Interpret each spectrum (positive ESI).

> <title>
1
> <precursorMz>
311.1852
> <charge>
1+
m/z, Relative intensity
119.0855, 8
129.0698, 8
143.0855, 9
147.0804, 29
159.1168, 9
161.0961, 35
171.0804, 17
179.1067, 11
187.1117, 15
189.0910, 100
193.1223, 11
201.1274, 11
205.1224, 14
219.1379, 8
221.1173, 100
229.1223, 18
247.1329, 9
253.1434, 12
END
Ion formula probably C17H27O5+. (p = 0.52). Elutes at 7.2 min.
Peak assignments: 119.0855 = C9H11+ loss of C8H16O5; 129.0698 = C10H9+ loss of C7H18O5; 143.0855 = C11H11+ loss of C6H16O5; 147.0804 = C10H11O+ loss of C7H16O4; 159.1168 = C12H15+ loss of C5H12O5; 161.0961 = C11H13O+ loss of C6H14O4; 171.0804 = C12H11O+ loss of C5H16O4; 179.1067 = C11H15O2+ loss of C6H12O3; 193.1223 = C12H17O2+ loss of C5H10O3; 201.1274 = C14H17O+ loss of C3H10O4; 205.1224 = C13H17O2+ loss of C4H10O3; 219.1379 = C14H19O2+ loss of C3H8O3; 221.1173 = C13H17O3+ loss of C4H10O2; 229.1223 = C15H17O2+ loss of C2H10O3; 247.1329 = C15H19O3+ loss of C2H8O2; 253.1434 = C14H21O4+ loss of C3H6O

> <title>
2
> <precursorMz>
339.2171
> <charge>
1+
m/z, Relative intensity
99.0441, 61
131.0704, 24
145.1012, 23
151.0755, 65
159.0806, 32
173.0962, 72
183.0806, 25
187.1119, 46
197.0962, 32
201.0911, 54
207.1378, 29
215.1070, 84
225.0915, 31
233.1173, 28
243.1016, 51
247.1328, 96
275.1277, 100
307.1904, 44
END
Ion formula probably C19H31O5+. Much of the strong signal is not assigned to this ion. Elutes at 7.2 min.

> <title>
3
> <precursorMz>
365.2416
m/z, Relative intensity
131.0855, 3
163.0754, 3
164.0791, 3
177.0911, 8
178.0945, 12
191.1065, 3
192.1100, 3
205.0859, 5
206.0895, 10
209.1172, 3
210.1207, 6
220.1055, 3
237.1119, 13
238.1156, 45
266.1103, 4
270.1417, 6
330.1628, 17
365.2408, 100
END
The ion is C18H34N2NaO4+. Another ion of the same compound would help confirm this. Elutes at 7.3 min.

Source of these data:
Source given for the study: environmental samples
MS platform: Q Exactive
Extract: solid phase extraction (PPL), methanol
Method: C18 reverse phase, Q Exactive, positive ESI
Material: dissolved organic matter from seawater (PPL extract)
Study: Lab ETNP 2017 and 2018
